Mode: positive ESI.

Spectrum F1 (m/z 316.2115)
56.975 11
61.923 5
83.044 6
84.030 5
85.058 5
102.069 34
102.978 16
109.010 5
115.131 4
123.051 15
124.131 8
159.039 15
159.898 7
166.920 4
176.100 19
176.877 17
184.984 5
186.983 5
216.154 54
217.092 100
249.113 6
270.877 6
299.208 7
Ion formula probably C16H30NO5+. A better scan would help confirm this. Some main peaks are unassigned, so the spectrum may be mixed. RT = 5.4 min

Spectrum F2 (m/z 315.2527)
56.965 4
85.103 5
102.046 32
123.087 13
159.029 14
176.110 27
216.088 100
Ion formula probably C18H35O4+. A better scan would help confirm this. Some main peaks are unassigned, so the spectrum may be mixed. RT = 5.4 min

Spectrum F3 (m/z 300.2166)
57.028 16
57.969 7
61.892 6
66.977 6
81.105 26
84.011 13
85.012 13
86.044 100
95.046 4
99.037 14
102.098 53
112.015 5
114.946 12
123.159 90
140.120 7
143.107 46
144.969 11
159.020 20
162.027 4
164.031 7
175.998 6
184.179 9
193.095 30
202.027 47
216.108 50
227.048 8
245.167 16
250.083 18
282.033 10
Ion formula probably C16H30NO4+. A better scan would help confirm this. Some main peaks are unassigned, so the spectrum may be mixed. RT = 5.4 min

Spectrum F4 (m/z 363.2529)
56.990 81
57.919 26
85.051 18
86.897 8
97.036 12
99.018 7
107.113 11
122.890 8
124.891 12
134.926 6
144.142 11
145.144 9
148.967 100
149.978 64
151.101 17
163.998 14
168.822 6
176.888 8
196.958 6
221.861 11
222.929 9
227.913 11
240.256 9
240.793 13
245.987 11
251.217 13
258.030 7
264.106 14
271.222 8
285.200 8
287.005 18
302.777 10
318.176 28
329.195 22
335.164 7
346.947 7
Ion formula probably C22H35O4+. Some main peaks are unassigned, so the spectrum may be mixed. RT = 5.4 min

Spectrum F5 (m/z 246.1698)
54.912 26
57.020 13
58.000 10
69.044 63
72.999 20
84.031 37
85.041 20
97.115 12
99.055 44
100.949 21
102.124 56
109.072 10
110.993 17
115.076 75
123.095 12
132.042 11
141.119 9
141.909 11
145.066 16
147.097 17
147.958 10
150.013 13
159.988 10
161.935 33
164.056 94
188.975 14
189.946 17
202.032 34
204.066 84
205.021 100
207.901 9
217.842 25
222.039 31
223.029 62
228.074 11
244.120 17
Ion formula probably C12H24NO4+. Some main peaks are unassigned, so the spectrum may be mixed. RT = 5.4 min

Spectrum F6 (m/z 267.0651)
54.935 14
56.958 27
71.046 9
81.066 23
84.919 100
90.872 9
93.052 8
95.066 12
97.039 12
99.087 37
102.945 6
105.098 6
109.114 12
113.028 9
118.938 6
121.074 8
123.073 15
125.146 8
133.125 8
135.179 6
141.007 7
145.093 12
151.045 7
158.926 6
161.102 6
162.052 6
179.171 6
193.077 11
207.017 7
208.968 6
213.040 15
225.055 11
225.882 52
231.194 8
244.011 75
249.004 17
Mass differences fit C2H2O to 225.055. RT = 5.4 min

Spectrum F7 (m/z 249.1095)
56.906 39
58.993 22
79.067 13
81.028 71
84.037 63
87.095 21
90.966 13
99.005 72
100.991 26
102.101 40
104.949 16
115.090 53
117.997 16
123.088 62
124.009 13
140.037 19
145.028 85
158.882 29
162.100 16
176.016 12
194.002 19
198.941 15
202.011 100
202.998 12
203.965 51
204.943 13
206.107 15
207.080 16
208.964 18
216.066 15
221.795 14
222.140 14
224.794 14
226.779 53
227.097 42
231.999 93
Ion formula probably C12H18NaO4+. This ion alone may not settle the call. Some main peaks are unassigned, so the spectrum may be mixed. RT = 5.4 min

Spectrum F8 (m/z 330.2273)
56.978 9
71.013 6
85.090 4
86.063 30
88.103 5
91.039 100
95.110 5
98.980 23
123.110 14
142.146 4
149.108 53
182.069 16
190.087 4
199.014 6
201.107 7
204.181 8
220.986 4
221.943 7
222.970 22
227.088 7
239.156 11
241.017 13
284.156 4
Ion formula probably C17H32NO5+. Some main peaks are unassigned, so the spectrum may be mixed. RT = 5.4 min

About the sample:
Source: Homo sapiens
Instrument: Orbitrap Eclipse
Material: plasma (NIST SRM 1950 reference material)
Method: MS/MS in quadrupole linear ion trap
Project: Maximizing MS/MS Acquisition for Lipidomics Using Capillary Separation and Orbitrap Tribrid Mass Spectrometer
